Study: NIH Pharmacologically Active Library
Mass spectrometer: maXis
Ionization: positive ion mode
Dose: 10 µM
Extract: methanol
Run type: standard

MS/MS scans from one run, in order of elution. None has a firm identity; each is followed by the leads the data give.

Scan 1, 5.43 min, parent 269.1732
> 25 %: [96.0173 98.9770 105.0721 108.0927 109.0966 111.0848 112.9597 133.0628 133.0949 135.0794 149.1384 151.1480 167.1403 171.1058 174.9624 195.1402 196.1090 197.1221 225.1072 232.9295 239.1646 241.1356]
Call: Best ion formula, uncertain: C15H25O4+. This scan alone may not settle the call. Much of the strong signal is not assigned to this ion.

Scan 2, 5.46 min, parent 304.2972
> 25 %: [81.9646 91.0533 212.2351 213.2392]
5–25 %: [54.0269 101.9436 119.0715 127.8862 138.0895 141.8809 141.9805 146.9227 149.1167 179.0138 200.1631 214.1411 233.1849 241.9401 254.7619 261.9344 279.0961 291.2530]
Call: [M]+ of C21H38N; a weak lead is Benzododecinium, CCCCCCCCCCCC[N+](C)(C)Cc1ccccc1 or something close to it. Much of the strong signal is not assigned to this ion.

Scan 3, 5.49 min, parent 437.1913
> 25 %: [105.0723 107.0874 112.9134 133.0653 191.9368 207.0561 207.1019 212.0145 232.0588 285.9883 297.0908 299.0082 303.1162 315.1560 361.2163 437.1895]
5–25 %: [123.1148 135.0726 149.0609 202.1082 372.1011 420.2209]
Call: Best ion formula, uncertain: C24H30NaO6+. Another ion of the same compound would help confirm this. Much of the strong signal is not assigned to this ion.

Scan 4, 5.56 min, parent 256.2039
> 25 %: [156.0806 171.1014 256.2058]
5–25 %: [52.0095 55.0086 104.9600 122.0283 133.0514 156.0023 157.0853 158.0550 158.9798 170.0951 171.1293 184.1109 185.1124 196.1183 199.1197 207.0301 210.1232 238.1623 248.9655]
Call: Best ion formula, uncertain: C18H26N+. This scan alone may not settle the call. Much of the strong signal is not assigned to this ion.

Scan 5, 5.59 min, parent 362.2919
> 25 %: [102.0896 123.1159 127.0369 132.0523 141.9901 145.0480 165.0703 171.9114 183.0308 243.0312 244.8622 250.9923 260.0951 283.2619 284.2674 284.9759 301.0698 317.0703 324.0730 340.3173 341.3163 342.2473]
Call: Best ion formula, uncertain: C19H40NO5+. This scan alone may not settle the call. Much of the strong signal is not assigned to this ion.

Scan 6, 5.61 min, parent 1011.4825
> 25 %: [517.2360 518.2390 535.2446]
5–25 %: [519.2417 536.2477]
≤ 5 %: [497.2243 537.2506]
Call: Best ion formula, uncertain: C54H68N8NaO10+. Estimated probability 0.77.

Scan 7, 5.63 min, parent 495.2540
> 25 %: [121.0636 [C8H9O+] 139.0548 145.0628 [C10H9O+] 147.0793 159.0751 171.0807 223.1095 [C16H15O+] 235.1093 [C17H15O+] 237.1229 253.1211 260.1175 275.1396 277.1591]
5–25 %: [119.0852 135.0790 [C9H11O+] 173.0949 209.0922 225.1269 236.1159 238.0985 254.1247 259.1124]
Call: Tentatively Flumethasone pivalate, CC1CC2C3CC(F)C4=CC(=O)C=CC4(C)C3(F)C(O)CC2(C)C1(O)C(=O)COC(=O)C(C)(C)C (C27H36F2O6, [M+H]+). Estimated probability 0.57.
Chance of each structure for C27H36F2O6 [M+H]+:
- Flumethasone pivalate, CC1CC2C3CC(F)C4=CC(=O)C=CC4(C)C3(F)C(O)CC2(C)C1(O)C(=O)COC(=O)C(C)(C)C, p=57%
- CCCCC(=O)OC1(C(=O)CO)C(C)CC2C3CC(F)C4=CC(=O)C=CC4(C)C3(F)C(O)CC21C, p=10%
- CCOC1(CC)OCC(=O)C2(O1)C(C)CC1C3CC(F)C4=CC(=O)C=CC4(C)C3(F)C(O)CC12C, p=6%
- CC(C)OCC(=O)C12OC(C)(C)OC1CC1C3CC(F)C4=CC(=O)C=CC4(C)C3(F)C(O)CC12C, p=6%
- CC1CC2C3CC(F)C4=CC(=O)C=CC4(C)C3(F)C(O)CC2(C)C1(OC(=O)C(C)(C)C)C(=O)CO, p=5%
- none of these, p=16%

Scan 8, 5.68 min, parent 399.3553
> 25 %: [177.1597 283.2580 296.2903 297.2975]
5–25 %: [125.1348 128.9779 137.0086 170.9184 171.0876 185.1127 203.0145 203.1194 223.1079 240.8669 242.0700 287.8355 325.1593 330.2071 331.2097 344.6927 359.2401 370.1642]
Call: Best ion formula, uncertain: C23H47N2O3+. Much of the strong signal is not assigned to this ion.

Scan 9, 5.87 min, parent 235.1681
> 25 %: [163.0735 [C10H11O2+ (C5H12 lost)] 179.1052 [C11H15O2+ (C4H8 lost)] 235.1683 [precursor]]
5–25 %: [95.0470 [C6H7O+] 101.9276 107.0485 [C7H7O+] 107.0737 120.0466 123.0412 126.0472 131.0820 135.0789 [C9H11O+] 135.1443 142.0731 158.2028 177.0920 [C11H13O2+ (C4H10 lost)] 180.1100 190.0744 204.9876 205.1227 [C13H17O2+ (C2H6 lost)] 208.1228 219.1334]
Call: Likely formula C15H22O2 ([M+H]+, ion C15H23O2+). Estimated probability 0.80.

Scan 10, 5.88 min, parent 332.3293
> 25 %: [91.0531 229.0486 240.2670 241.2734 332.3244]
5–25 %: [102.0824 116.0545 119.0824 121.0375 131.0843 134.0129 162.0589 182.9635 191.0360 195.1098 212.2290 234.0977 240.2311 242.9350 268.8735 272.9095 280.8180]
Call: [M]+ of C23H42N; a weak lead is Benzyl-dimethyl-tetradecylammonium, CCCCCCCCCCCCCC[N+](C)(C)Cc1ccccc1 or something close to it. Much of the strong signal is not assigned to this ion.

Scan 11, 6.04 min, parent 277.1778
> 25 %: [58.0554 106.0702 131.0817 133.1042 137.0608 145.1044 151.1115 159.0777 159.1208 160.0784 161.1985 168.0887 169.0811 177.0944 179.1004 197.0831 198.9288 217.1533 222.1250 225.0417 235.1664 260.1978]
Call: Best ion formula, uncertain: C17H25O3+. This scan alone may not settle the call. Much of the strong signal is not assigned to this ion.

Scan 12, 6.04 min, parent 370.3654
> 25 %: [142.1575 [C9H20N+]]
5–25 %: [100.1149 121.0168 134.0935 156.9086 166.1691 167.9984 169.9856 187.0977 193.0938 202.1746 203.1621 207.1333 219.9589 230.1161 231.8737 233.1028 236.7332 274.1735 294.1748 324.3217 [C21H42NO+ (C2H6O lost)] 370.3670 [precursor]]
Call: Best ion formula, uncertain: C23H48NO2+. This scan alone may not settle the call. Estimated probability 0.78.

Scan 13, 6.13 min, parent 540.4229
> 25 %: [102.0904 [C5H12NO+] 123.1150 [C9H15+] 283.2618 [C18H35O2+] 284.2651 340.3185 [C21H42NO2+]]
5–25 %: [95.0841 [C7H11+] 117.0902 [C6H13O2+] 124.1192 233.0114 251.0814 305.2210 321.1981 340.2290 341.3204 366.3350 [C23H44NO2+] 367.3203 [C23H43O3+] 471.1225 540.4252 [precursor]]
≤ 5 %: [74.9131 102.0641 141.0096 463.1725]
Call: Likely formula C31H57NO6 ([M+H]+, ion C31H58NO6+). Estimated probability 0.78.
Chance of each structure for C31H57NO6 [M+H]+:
- CCCCCCCCCCCCCCCC(=O)OCCN1C(C)(C)CC(OC(=O)CCC(=O)O)CC1(C)C (in silico), p=23%
- none of these, p=77%

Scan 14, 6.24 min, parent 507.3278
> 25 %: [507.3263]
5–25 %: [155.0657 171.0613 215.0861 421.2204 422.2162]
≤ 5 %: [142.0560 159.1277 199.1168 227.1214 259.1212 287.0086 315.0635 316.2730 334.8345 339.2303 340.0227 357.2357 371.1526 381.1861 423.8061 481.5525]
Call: Best ion formula, uncertain: C29H47O7+. This scan alone may not settle the call.

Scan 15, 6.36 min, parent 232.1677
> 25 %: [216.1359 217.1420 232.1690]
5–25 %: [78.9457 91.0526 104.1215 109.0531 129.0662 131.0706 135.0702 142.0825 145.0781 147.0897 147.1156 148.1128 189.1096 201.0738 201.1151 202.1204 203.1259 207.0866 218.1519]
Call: Best ion formula, uncertain: C15H22NO+. This scan alone may not settle the call.

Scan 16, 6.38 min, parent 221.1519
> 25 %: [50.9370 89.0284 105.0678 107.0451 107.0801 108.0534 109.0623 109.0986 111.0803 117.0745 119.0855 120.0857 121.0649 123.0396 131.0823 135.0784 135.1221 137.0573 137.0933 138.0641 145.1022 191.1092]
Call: Best ion formula, uncertain: C14H21O2+. Much of the strong signal is not assigned to this ion.

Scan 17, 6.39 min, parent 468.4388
> 25 %: [311.2927 [C20H39O2+] 312.2980 368.3499 [C23H46NO2+] 369.3515]
5–25 %: [102.0907 [C5H12NO+] 123.1152 [C9H15+] 310.3103 [C20H40NO+] 328.3135 370.3535 468.4376 [precursor]]
≤ 5 %: [56.9145 109.0924 115.9579 185.0476 203.0626 235.2041 [C16H27O+] 310.9856 315.2473 317.7437 329.3227 365.8227 432.4464]
Call: [M+H]+ of C29H57NO3; a weak lead is CCCCCCCCCCCCCCCCCC(=O)OCCN1C(C)(C)CC(O)CC1(C)C or something close to it. Estimated probability 0.59.
Chance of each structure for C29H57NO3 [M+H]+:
- CCCCCCCCCCCCCCCCCC(=O)OCCN1C(C)(C)CC(O)CC1(C)C, p=59%
- none of these, p=41%

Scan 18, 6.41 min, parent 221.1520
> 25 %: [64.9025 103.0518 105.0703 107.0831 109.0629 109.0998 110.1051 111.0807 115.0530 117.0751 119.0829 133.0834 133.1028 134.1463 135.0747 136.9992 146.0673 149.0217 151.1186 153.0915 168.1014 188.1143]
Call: Best ion formula, uncertain: C14H21O2+. This scan alone may not settle the call. Much of the strong signal is not assigned to this ion.

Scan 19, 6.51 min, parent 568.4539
> 25 %: [311.2925 [C20H39O2+] 368.3521 [C23H46NO2+] 369.3521]
5–25 %: [102.0920 [C5H12NO+] 123.1180 [C9H15+] 312.2977 370.3553 394.3687 [C25H48NO2+] 568.4595 [precursor]]
≤ 5 %: [123.0729 124.1214 125.0813 139.1111 189.2162 230.1432 292.1095 308.2959 309.1931 365.0467 368.4162 395.3667 453.3050]
Call: Best ion formula, uncertain: C33H62NO6+. This scan alone may not settle the call. Estimated probability 0.72.
Chance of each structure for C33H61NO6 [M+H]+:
- CCCCCCCCCCCCCCCCCC(=O)OCCN1C(C)(C)CC(OC(=O)CCC(=O)O)CC1(C)C (in silico), p=14%
- none of these, p=86%

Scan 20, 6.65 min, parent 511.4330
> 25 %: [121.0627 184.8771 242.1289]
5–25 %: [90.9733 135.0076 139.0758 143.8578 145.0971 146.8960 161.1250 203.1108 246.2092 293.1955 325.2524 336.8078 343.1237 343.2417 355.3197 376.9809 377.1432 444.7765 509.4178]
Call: [M]+ of C32H55N4O; a weak lead is Thonzonium, CCCCCCCCCCCCCCCC[N+](C)(C)CCN(Cc1ccc(OC)cc1)c1ncccn1 or something close to it. Much of the strong signal is not assigned to this ion.

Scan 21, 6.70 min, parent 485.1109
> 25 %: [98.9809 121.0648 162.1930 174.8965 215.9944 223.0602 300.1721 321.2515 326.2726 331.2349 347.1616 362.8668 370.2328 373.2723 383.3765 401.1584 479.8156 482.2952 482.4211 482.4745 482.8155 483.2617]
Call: Best ion formula, uncertain: C23H21F3N2NaO3S+. Another ion of the same compound would help confirm this. Much of the strong signal is not assigned to this ion.

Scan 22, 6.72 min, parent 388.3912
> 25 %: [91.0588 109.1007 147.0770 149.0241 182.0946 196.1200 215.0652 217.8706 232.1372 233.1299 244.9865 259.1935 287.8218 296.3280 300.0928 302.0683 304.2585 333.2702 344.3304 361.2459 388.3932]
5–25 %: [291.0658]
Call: [M]+ of C27H50N; a weak lead is N-Benzyldimethylstearyl ammonium, CCCCCCCCCCCCCCCCCC[N+](C)(C)Cc1ccccc1 or something close to it. Much of the strong signal is not assigned to this ion.
